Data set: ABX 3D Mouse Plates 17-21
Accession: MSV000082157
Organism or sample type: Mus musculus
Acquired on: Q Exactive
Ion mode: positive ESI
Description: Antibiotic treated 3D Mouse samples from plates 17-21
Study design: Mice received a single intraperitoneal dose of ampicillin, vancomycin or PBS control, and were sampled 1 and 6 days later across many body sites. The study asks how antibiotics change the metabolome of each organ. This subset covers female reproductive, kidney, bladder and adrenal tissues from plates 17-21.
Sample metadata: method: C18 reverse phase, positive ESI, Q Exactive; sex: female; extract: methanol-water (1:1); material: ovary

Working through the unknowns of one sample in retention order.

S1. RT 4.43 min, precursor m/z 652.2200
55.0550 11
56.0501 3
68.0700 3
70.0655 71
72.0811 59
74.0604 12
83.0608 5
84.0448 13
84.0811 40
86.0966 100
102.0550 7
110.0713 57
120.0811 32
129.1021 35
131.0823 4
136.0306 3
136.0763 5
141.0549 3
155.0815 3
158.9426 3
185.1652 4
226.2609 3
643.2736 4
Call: Fragments with one fitting formula: 136.0763 C8H10NO+, 129.1021 C6H13N2O+, 120.0811 C8H10N+, 110.0713 C5H8N3+, 102.0550 C4H8NO2+, 86.0966 C5H12N+, 84.0811 C5H10N+, 84.0448 C4H6NO+, 83.0608 C4H7N2+, 74.0604 C3H8NO+, 72.0811 C4H10N+, 70.0655 C4H8N+. Often a marker: 120.0811 (phenylalanine immonium), 110.0713 (histidine immonium), 86.0966 (leucine or isoleucine immonium); isomers are possible. Candidate ion formulas, none certain: C25H38N3O17+ (87% of fragment height). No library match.

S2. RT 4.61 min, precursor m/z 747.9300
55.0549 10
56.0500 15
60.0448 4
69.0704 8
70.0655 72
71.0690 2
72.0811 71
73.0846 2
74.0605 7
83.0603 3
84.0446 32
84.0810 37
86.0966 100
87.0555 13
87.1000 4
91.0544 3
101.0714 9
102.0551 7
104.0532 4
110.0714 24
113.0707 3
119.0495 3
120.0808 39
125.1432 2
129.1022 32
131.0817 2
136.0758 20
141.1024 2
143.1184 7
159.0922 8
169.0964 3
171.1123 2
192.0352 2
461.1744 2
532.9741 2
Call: Fragments with one fitting formula: 159.0922 C10H11N2+, 143.1184 C7H15N2O+, 136.0758 C8H10NO+, 129.1022 C6H13N2O+, 120.0808 C8H10N+, 110.0714 C5H8N3+, 102.0551 C4H8NO2+, 101.0714 C4H9N2O+, 87.0555 C3H7N2O+, 86.0966 C5H12N+, 84.0810 C5H10N+, 84.0446 C4H6NO+, 74.0605 C3H8NO+, 72.0811 C4H10N+, 70.0655 C4H8N+, 69.0704 C5H9+, 56.0500 C3H6N+. Often a marker: 136.0758 (tyrosine immonium), 120.0808 (phenylalanine immonium), 110.0714 (histidine immonium); isomers are possible. No confident formula. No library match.

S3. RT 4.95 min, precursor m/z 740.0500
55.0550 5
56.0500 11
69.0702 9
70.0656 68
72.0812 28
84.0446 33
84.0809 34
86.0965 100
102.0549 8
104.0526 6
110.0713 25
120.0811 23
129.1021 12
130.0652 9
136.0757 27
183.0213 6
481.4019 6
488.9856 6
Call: Fragments with one fitting formula: 136.0757 C8H10NO+, 130.0652 C9H8N+, 129.1021 C6H13N2O+, 120.0811 C8H10N+, 110.0713 C5H8N3+, 102.0549 C4H8NO2+, 86.0965 C5H12N+, 84.0809 C5H10N+, 84.0446 C4H6NO+, 72.0812 C4H10N+, 70.0656 C4H8N+, 69.0702 C5H9+, 56.0500 C3H6N+. Often a marker: 136.0757 (tyrosine immonium), 120.0811 (phenylalanine immonium), 110.0713 (histidine immonium); isomers are possible. No confident formula. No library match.

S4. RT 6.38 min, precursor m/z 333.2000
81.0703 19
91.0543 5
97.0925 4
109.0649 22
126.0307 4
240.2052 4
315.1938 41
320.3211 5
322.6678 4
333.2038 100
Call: Fragments with one fitting formula: 109.0649 C7H9O+, 91.0543 C7H7+, 81.0703 C6H9+. No confident formula. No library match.

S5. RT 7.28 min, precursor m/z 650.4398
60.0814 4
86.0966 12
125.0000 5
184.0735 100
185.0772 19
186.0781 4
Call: Tentatively the lipid PC 25:1;O (C33H65NO9P, [M]+).
Peak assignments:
- 184.0735 C5H15NO4P+
- 125.0000 C2H6O4P+
- 86.0966 C5H12N+

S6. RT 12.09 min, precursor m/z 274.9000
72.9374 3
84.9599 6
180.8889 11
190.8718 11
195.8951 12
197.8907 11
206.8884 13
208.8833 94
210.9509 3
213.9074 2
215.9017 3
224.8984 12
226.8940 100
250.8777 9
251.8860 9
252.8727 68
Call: Reads as inorganic or metal-containing ion.
